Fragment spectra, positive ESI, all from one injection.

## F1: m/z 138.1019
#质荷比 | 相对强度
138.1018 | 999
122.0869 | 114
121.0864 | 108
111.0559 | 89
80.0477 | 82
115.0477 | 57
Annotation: Composition C7H12N3+; not identified further. A better scan would help confirm this. Retention 828 s.

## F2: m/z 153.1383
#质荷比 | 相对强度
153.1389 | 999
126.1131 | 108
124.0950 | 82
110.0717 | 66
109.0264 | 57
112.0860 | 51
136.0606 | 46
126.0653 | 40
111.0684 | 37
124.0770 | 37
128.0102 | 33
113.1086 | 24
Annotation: Tentative composition C9H17N2+. A better scan would help confirm this. Retention 799 s.

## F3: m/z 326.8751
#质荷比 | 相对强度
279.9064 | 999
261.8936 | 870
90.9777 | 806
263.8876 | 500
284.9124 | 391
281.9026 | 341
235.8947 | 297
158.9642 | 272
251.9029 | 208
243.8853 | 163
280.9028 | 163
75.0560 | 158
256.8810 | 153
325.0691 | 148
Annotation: Low-mass fragments fit 75.0560 C2H7N2O+. Retention 787 s.

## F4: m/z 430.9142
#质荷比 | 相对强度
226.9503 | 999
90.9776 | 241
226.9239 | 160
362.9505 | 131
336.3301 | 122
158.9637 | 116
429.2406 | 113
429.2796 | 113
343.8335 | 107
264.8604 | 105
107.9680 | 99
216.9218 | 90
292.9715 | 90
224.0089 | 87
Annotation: Reads as inorganic or metal-containing ion. A better scan would help confirm this. (p = 0.78). Retention 843 s.

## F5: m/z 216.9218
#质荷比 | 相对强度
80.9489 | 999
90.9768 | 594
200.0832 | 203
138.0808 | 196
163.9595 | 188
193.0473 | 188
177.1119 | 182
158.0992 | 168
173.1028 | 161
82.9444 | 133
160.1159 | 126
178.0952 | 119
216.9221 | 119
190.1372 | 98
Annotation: Tentative composition C5H4Cl3O3+. A better scan would help confirm this. Retention 821 s.

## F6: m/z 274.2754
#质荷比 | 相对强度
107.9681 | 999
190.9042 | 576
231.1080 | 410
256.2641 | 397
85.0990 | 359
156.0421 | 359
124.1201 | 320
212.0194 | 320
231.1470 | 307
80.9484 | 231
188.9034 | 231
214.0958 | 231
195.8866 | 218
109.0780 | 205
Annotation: Tentative composition C16H36NO2+. A better scan would help confirm this. Retention 803 s.

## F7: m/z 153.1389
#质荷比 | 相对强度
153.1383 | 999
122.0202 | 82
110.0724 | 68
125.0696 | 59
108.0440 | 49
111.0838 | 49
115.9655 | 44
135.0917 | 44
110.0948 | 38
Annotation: Composition C9H17N2+; not identified further. A better scan would help confirm this. Retention 822 s.

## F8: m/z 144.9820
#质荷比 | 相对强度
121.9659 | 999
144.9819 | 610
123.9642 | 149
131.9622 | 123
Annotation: Reads as inorganic or metal-containing ion. (p = 0.80). Retention 837 s.

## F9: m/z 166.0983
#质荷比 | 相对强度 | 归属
166.0986 | 999 | C8H12N3O+ (precursor)
124.0875 | 400 | C6H10N3+ loss of C2H2O
125.0811 | 216 | 
148.0870 | 79 | C8H10N3+ loss of H2O
75.0757 | 69 | 
123.0900 | 62 | C7H11N2+ loss of HNCO
149.0768 | 55 | 
126.0923 | 45 | 
121.0712 | 43 | 
149.0492 | 42 | 
84.0568 | 27 | 
148.0728 | 27 | 
139.0354 | 26 | 
Annotation: Ion C8H12N3O+, likely [M+H]+ of C8H11N3O; structure open. A better scan would help confirm this. (p = 0.79). Retention 798 s.
Structure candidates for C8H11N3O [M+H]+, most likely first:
  0.07 N-(2,5-dimethylpyrimidin-4-yl)acetamide, CC(=O)Nc1nc(C)ncc1C (in silico)
  0.03 CC(=O)Nc1cnc(C)nc1C (in silico)
  0.03 CC(=O)Nc1nc(C)cnc1C (in silico)
  0.87 none of these

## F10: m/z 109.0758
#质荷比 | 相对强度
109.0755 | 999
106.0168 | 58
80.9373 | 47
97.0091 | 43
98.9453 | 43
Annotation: Tentative composition C6H9N2+. Retention 827 s.

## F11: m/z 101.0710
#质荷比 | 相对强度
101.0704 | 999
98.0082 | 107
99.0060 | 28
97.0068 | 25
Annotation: Tentative composition C4H9N2O+. Retention 802 s.

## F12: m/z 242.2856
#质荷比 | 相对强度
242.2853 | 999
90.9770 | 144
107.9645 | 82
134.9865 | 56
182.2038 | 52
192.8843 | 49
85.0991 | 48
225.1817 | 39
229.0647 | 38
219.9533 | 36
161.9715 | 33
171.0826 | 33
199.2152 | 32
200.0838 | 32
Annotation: Tentative composition C16H36N+. A better scan would help confirm this. Retention 830 s.

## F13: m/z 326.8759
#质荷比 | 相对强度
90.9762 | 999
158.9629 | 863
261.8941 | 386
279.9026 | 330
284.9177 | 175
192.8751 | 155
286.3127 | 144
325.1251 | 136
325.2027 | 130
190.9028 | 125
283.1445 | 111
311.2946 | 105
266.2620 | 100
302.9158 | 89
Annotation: Reads as inorganic or metal-containing ion. A better scan would help confirm this. (p = 0.78). Retention 820 s.

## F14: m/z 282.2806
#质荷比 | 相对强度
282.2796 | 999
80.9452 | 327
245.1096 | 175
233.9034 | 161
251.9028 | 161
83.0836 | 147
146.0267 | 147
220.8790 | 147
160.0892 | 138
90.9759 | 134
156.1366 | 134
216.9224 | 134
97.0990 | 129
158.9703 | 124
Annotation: Tentative composition C18H36NO+. A better scan would help confirm this. Some main peaks are unassigned, so the spectrum may be mixed. Retention 821 s.

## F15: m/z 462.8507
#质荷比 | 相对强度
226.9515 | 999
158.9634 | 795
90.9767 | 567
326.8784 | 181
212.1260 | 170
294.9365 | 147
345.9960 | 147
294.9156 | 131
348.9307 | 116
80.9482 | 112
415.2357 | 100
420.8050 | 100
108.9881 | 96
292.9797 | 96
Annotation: Reads as inorganic or metal-containing ion. A better scan would help confirm this. (p = 0.69). Retention 846 s.

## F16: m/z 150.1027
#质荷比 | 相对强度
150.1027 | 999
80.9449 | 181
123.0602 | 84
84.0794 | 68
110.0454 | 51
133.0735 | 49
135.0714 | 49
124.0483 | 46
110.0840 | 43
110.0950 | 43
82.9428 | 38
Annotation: Tentative composition C8H12N3+. A better scan would help confirm this. Retention 840 s.

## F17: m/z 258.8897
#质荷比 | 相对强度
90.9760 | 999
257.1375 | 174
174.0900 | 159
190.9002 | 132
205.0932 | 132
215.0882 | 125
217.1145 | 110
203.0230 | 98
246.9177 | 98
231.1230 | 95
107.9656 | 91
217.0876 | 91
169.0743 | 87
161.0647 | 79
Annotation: Likely salt cluster ion: CH5O4Cl2Na3K+. A better scan would help confirm this. (p = 0.94). Retention 842 s.

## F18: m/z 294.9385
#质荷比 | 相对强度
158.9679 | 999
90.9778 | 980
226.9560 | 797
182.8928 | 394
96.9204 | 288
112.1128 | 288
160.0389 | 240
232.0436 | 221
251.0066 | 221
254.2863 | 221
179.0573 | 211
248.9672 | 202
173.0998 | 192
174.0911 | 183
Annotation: Likely salt cluster ion: C4H4O8Na5+. A better scan would help confirm this. (p = 0.94). Retention 813 s.

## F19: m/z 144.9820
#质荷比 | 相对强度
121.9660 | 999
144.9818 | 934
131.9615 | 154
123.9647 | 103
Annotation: Reads as inorganic or metal-containing ion. (p = 0.80). Retention 805 s.

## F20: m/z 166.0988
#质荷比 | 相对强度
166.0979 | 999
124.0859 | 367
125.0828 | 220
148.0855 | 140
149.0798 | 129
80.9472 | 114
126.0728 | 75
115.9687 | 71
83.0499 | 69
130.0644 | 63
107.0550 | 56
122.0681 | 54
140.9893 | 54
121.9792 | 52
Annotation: Tentative composition C8H12N3O+. A better scan would help confirm this. Retention 840 s.

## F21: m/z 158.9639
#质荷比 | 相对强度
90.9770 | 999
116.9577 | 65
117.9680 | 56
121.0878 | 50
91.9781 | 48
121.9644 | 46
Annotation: Likely salt cluster ion: C2H2O4Na3+. A better scan would help confirm this. (p = 0.95). Retention 810 s.

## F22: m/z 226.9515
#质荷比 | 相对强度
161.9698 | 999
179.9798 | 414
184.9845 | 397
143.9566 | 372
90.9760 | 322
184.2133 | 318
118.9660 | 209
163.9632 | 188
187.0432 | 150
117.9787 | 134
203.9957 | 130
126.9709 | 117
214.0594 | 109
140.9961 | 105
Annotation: Reads as inorganic or metal-containing ion. A better scan would help confirm this. (p = 0.78). Retention 791 s.

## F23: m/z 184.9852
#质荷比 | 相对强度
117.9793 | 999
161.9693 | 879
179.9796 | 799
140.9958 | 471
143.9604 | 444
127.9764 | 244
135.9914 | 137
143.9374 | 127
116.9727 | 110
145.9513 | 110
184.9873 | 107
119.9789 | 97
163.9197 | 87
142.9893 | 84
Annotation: Reads as inorganic or metal-containing ion. (p = 0.80). Retention 838 s.

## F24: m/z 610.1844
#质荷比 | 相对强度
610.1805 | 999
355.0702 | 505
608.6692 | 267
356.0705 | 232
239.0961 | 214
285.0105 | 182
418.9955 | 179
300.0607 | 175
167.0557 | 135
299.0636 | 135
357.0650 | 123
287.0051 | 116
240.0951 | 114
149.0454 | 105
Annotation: Reads as siloxane background ion. A better scan would help confirm this. (p = 0.93). Retention 846 s.

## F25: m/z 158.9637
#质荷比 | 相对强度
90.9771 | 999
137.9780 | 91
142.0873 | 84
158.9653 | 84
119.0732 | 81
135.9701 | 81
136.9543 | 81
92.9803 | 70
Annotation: Reads as inorganic or metal-containing ion. (p = 0.80). Retention 790 s.

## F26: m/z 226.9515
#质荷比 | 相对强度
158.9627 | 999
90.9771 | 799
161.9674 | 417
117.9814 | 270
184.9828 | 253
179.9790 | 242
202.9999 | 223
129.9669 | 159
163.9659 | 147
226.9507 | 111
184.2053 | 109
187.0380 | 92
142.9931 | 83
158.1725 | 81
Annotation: Reads as inorganic or metal-containing ion. (p = 0.80). Retention 817 s.

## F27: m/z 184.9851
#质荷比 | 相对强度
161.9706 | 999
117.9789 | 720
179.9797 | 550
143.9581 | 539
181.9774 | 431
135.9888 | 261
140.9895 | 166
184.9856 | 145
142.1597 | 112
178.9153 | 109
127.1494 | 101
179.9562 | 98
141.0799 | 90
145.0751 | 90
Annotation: Reads as inorganic or metal-containing ion. (p = 0.80). Retention 805 s.

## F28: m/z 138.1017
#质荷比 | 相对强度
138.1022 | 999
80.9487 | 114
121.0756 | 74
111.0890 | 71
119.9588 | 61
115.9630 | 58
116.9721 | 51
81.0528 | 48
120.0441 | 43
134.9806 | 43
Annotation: Composition C7H12N3+; not identified further. A better scan would help confirm this. Retention 795 s.

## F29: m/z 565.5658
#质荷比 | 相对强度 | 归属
310.3106 | 999 | C20H40NO+
282.2800 | 811 | C18H36NO+
565.5675 | 663 | C36H73N2O2+ (precursor)
283.2842 | 212 | 
311.3143 | 193 | 
327.3363 | 168 | C20H43N2O+
299.3094 | 161 | 
309.3263 | 134 | C20H41N2+
281.2950 | 100 | C18H37N2+
328.3422 | 64 | 
Annotation: Likely N-[2-(hexadecanoylamino)ethyl]octadecanamide, CCCCCCCCCCCCCCCCCC(=O)NCCNC(=O)CCCCCCCCCCCCCCC or a close isomer (C36H72N2O2, [M+H]+). (p = 0.72). Retention 785 s.
Structure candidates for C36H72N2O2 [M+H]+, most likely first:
  0.72 N-[2-(hexadecanoylamino)ethyl]octadecanamide, CCCCCCCCCCCCCCCCCC(=O)NCCNC(=O)CCCCCCCCCCCCCCC
  0.28 none of these

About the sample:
Organism: Citrus sinensis
Mass spectrometer: maXis 4G
Preparation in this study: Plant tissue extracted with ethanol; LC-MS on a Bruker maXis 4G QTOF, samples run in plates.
Sample: strain: Ruby Red; health: Non-Survivor; genotype: rootstock: 897 (Cleo x Flying Dragon Trifoliate); hlb disease rating: 1; material: Roots
Dataset: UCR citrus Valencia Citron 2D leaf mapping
